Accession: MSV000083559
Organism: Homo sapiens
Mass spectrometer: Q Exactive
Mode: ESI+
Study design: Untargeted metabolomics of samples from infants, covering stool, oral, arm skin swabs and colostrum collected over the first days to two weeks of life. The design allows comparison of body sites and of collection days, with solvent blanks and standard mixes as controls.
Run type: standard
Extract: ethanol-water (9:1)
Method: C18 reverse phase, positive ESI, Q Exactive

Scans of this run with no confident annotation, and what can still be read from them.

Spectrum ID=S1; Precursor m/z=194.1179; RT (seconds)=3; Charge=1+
58.066 <18.5> "C3H8N+"
59.050 <4.3> "C3H7O+"
89.060 <1.5>
107.049 <2.2>
107.960 <2.4>
109.959 <2.7>
135.044 <56.4> "C8H7O2+ (C3H9N lost)"
136.048 <5.7>
138.066 <3.4>
141.970 <2.3>
170.973 <4.1>
188.924 <4.8>
194.118 <100.0> "C11H16NO2+ precursor"
Call: Ion C11H16NO2+, likely [M+H]+ of C11H15NO2; structure open. Confidence 0.81.
Ranked candidates for C11H15NO2 [M+H]+: Butyl 4-aminobenzoate, CCCCOC(=O)c1ccc(N)cc1 (0.20); pentyl pyridine-4-carboxylate, CCCCCOC(=O)c1ccncc1 (0.04); other (0.76)

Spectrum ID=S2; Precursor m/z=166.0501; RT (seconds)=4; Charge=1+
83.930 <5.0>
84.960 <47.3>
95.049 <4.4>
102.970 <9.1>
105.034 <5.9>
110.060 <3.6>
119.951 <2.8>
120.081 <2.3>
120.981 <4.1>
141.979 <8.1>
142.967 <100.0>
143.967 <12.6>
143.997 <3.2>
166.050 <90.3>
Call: Tentative composition C8H8NO3+. This scan alone may not settle the call. Some main peaks are unassigned, so the spectrum may be mixed.

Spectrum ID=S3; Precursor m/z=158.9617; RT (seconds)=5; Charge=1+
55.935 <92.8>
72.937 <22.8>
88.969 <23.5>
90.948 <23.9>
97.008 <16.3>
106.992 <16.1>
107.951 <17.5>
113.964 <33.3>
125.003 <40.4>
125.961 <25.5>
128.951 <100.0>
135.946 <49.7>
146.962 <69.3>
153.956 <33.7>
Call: Reads as inorganic or metal-containing ion. Confidence 0.80.

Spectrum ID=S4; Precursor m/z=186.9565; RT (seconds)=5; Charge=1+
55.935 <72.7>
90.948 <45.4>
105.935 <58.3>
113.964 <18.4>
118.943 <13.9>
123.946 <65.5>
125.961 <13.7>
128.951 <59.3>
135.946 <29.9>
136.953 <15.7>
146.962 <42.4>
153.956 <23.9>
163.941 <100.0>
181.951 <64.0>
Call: Reads as inorganic or metal-containing ion. Confidence 0.80.

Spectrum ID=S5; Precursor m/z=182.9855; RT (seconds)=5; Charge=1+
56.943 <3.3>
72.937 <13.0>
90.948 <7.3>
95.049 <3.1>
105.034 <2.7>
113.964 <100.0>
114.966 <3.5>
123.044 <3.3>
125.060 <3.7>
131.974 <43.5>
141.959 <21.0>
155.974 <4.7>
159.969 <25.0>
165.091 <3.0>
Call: Probably not a sample metabolite as such: iron adduct ion, FeC5H7N2O2+. This scan alone may not settle the call. Confidence 0.92.

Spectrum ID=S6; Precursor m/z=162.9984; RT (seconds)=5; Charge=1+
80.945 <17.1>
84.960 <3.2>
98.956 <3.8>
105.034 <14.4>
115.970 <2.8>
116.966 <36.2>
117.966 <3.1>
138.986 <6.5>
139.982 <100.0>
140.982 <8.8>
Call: Reads as inorganic or metal-containing ion. Confidence 0.80.

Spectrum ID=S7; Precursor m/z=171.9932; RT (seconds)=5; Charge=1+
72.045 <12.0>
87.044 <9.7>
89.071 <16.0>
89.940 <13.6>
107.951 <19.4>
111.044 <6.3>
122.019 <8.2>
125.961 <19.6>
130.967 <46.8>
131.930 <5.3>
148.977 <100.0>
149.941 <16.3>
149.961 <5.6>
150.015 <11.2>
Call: Reads as inorganic or metal-containing ion. Confidence 0.80.

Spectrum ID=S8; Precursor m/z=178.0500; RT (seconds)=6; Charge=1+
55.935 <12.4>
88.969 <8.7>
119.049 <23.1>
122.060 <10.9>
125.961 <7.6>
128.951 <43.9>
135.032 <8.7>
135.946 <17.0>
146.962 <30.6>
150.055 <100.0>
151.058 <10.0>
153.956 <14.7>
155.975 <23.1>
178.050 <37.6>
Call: Tentative composition C9H8NO3+.

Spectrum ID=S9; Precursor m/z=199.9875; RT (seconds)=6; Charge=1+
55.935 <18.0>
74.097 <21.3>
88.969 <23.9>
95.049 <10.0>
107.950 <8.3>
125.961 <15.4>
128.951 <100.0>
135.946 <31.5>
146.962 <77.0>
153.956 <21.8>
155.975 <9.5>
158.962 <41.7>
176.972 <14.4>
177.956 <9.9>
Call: Reads as inorganic or metal-containing ion. Confidence 0.80.

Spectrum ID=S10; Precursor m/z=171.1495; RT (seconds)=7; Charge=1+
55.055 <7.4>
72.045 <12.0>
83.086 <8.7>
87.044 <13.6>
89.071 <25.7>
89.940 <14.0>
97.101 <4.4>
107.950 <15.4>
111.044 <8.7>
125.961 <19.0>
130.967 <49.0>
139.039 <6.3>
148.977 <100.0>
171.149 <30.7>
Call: Tentative composition C9H19N2O+. Some main peaks are unassigned, so the spectrum may be mixed.

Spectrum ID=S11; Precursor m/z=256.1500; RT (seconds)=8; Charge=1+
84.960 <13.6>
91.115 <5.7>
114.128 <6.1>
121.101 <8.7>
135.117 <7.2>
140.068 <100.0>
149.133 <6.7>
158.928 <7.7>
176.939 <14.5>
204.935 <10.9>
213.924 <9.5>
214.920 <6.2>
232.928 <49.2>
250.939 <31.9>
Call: Small ions: 149.133 C11H17+, 114.128 C7H16N+.

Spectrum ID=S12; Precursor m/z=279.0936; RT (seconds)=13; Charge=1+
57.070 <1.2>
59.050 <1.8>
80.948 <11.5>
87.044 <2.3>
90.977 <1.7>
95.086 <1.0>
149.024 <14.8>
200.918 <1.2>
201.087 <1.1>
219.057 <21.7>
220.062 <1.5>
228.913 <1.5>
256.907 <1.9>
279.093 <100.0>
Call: Ion formula C18H16OP+; adduct and structure open. This scan alone may not settle the call.

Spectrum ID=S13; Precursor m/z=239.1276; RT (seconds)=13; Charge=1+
59.050 <54.0> "C3H7O+"
87.044 <53.8> "C4H7O2+"
89.060 <22.5> "C4H9O2+"
90.977 <45.4>
105.034 <94.4> "C7H5O+"
126.972 <11.5>
133.086 <10.5> "C6H13O3+"
158.082 <25.6>
163.076 <100.0> "C10H11O2+ (C3H8O2 lost)"
172.097 <78.2>
178.049 <6.0>
195.123 <5.8>
228.001 <6.4>
239.126 <11.2> "C13H19O4+ precursor"
Call: Ion C13H19O4+, likely [M+H]+ of C13H18O4; structure open. Likely class: Benzene and substituted derivatives. Confidence 0.86.

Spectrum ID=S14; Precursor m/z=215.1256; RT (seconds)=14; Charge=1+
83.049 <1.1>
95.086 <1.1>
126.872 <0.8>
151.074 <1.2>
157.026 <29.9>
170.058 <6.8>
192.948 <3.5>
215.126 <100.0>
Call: Tentative composition C11H19O4+. This scan alone may not settle the call.

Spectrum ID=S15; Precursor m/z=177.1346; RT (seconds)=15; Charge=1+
58.066 <2.5>
60.056 <2.1>
62.982 <2.4>
107.967 <2.7>
118.086 <100.0> "C5H12NO2+ (CH5N3 lost)"
119.049 <5.8>
119.090 <5.3>
122.060 <2.8>
128.951 <4.0>
146.961 <3.6>
150.055 <25.4>
Call: Tentative composition C6H17N4O2+. Another ion of the same compound would help confirm this. Confidence 0.53.

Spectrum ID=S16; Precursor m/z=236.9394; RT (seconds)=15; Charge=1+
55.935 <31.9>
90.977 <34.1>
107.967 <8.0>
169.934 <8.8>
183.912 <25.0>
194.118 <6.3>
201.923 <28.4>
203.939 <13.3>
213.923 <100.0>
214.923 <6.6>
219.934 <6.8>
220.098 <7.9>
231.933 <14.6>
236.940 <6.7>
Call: Reads as inorganic or metal-containing ion. Confidence 0.80.

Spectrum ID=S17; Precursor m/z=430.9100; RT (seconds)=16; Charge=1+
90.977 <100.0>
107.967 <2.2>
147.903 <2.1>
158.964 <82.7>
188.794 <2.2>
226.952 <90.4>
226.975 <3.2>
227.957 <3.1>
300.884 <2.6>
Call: Reads as inorganic or metal-containing ion. Confidence 0.80.

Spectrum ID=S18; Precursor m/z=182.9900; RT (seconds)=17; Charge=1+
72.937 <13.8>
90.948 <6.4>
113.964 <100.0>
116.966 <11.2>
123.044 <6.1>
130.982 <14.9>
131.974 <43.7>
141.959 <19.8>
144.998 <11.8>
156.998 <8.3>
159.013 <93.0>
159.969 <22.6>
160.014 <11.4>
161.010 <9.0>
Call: Reads as inorganic or metal-containing ion. Confidence 0.80.

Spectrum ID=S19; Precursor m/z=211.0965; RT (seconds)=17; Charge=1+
56.965 <2.3>
70.065 <2.3>
80.948 <7.4>
86.097 <4.2>
95.049 <2.1>
105.034 <56.1> "C7H5O+ benzoyl"
106.037 <5.5>
149.060 <100.0> "C9H9O2+ (*CCOC(=O)c1ccccc1)"
150.064 <11.8>
151.039 <3.7>
174.985 <4.3>
189.001 <17.7>
192.102 <2.1>
211.094 <6.9>
Call: [M+H]+ of C11H14O4, probably 2-(2-Hydroxyethoxy)ethyl benzoate, O=C(OCCOCCO)c1ccccc1. This scan alone may not settle the call. Confidence 0.77.
Ranked candidates for C11H14O4 [M+H]+: 2-(2-Hydroxyethoxy)ethyl benzoate, O=C(OCCOCCO)c1ccccc1 (0.77); other (0.23)

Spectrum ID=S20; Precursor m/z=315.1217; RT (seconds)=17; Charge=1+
105.034 <17.5> "C7H5O+ benzoyl"
149.060 <100.0> "C9H9O2+ (*CCOC(=O)c1ccccc1)"
150.063 <10.4>
Call: [M+H]+ of C18H18O5, probably Diethylene glycol dibenzoate, O=C(OCCOCCOC(=O)c1ccccc1)c1ccccc1. This scan alone may not settle the call. Confidence 0.72.
Ranked candidates for C18H18O5 [M+H]+: Diethylene glycol dibenzoate, O=C(OCCOCCOC(=O)c1ccccc1)c1ccccc1 (0.72); other (0.28)

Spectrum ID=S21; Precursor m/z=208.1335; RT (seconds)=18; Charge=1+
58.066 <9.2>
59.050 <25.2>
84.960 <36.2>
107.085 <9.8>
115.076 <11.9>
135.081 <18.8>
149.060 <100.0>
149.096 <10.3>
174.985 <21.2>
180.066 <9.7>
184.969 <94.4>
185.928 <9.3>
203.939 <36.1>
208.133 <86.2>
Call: Tentative composition C12H18NO2+.

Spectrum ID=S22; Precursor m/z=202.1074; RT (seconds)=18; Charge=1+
81.070 <14.6> "C6H9+"
83.049 <13.8> "C5H7O+"
84.960 <13.5>
87.044 <34.8> "C4H7O2+"
116.071 <9.7> "C5H10NO2+ (C4H6O2 lost)"
125.006 <10.6>
131.974 <14.6>
135.003 <8.9>
155.975 <13.9>
156.102 <43.4> "C8H14NO2+ (CH2O2 lost)"
184.097 <50.0> "C9H14NO3+ (H2O lost)"
186.051 <30.8>
189.001 <9.3>
202.108 <100.0> "C9H16NO4+ precursor"
Call: Ion C9H16NO4+, likely [M+H]+ of C9H15NO4; structure open. Confidence 0.82.

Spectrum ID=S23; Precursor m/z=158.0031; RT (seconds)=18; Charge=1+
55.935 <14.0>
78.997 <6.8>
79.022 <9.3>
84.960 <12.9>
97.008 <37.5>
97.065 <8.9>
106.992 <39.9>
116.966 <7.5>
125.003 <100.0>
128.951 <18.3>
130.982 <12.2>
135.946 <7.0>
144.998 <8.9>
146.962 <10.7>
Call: No confident match or formula.

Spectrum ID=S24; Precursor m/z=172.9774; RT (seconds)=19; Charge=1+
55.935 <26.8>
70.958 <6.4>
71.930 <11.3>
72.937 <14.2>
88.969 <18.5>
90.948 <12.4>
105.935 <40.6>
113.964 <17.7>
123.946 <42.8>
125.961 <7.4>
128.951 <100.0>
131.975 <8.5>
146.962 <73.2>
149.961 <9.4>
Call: Reads as inorganic or metal-containing ion. Confidence 0.80.

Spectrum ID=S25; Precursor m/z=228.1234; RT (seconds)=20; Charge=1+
95.085 <3.4> "C7H11+"
100.112 <9.4> "C6H14N+"
109.101 <10.2> "C8H13+"
123.081 <3.8> "C8H11O+"
149.060 <2.7>
151.112 <4.2> "C10H15O+ (CH3NO3 lost)"
155.058 <3.2>
167.054 <6.3>
168.102 <33.2> "C9H14NO2+ (C2H4O2 lost)"
170.081 <21.4> "C8H12NO3+ (C3H6O lost)"
178.087 <84.8> "C10H12NO2+ (CH6O2 lost)"
179.090 <9.1>
210.112 <7.8> "C11H16NO3+ (H2O lost)"
228.124 <100.0> "C11H18NO4+ precursor"
Call: Ion C11H18NO4+, likely [M+H]+ of C11H17NO4; structure open. Confidence 0.75.

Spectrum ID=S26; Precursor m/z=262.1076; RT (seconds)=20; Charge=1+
57.071 <5.7> "C4H9+"
83.049 <14.8> "C5H7O+"
84.960 <5.8>
87.044 <6.3> "C4H7O2+"
154.087 <17.7> "C8H12NO2+"
162.091 <9.2> "C10H12NO+"
172.098 <35.6>
172.111 <6.8> "C12H14N+ (C2H2O4 lost)"
190.123 <8.3> "C12H16NO+ (C2O3 lost)"
218.118 <72.6> "C13H16NO2+ (CO2 lost)"
219.122 <18.9>
226.108 <5.6>
237.908 <9.1>
262.108 <100.0> "C14H16NO4+ precursor"
Call: Ion C14H16NO4+, likely [M+H]+ of C14H15NO4; structure open. Confidence 0.86.
Ranked candidates for C14H15NO4 [M+H]+: C=C1CCn2c1cc1c(c2=O)COC(=O)C1(O)CC (0.49); CCC1(C)C(=O)OCc2c1cc1n(c2=O)CCC1=O (0.06); other (0.45)

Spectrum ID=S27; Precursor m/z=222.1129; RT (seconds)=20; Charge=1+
58.066 <11.6> "C3H8N+"
59.050 <3.0> "C3H7O+"
87.044 <11.3> "C4H7O2+"
90.977 <16.4>
91.054 <3.1> "C7H7+"
99.044 <3.7> "C5H7O2+"
119.049 <15.6> "C8H7O+"
163.040 <3.0> "C9H7O3+ (C3H9N lost)"
170.880 <3.1>
178.123 <14.0> "C11H16NO+ (CO2 lost)"
183.913 <4.0>
192.965 <4.7>
205.123 <5.0>
222.113 <100.0> "C12H16NO3+ precursor"
Call: Ion C12H16NO3+, likely [M+H]+ of C12H15NO3; structure open. This scan alone may not settle the call. Confidence 0.79.

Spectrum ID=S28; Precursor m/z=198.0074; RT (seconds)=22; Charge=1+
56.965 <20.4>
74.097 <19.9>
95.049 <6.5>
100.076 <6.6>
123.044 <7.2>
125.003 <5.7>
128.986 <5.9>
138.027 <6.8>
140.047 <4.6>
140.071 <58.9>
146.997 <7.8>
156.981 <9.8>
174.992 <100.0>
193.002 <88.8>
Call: Reads as metal adduct ion. Confidence 0.57.

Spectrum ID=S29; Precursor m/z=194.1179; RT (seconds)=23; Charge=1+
58.066 <16.1> "C3H8N+"
59.050 <7.3> "C3H7O+"
89.060 <3.6>
107.049 <2.7> "C7H7O+ (C4H9NO lost)"
135.044 <48.9> "C8H7O2+ (C3H9N lost)"
136.048 <4.4>
138.066 <7.6>
141.971 <1.3>
143.002 <1.4>
170.974 <3.0>
170.997 <2.1>
171.997 <1.4>
177.055 <1.4>
194.118 <100.0> "C11H16NO2+ precursor"
Call: Ion C11H16NO2+, likely [M+H]+ of C11H15NO2; structure open. Confidence 0.81.
Ranked candidates for C11H15NO2 [M+H]+: Butyl 4-aminobenzoate, CCCCOC(=O)c1ccc(N)cc1 (0.20); pentyl pyridine-4-carboxylate, CCCCCOC(=O)c1ccncc1 (0.04); other (0.76)
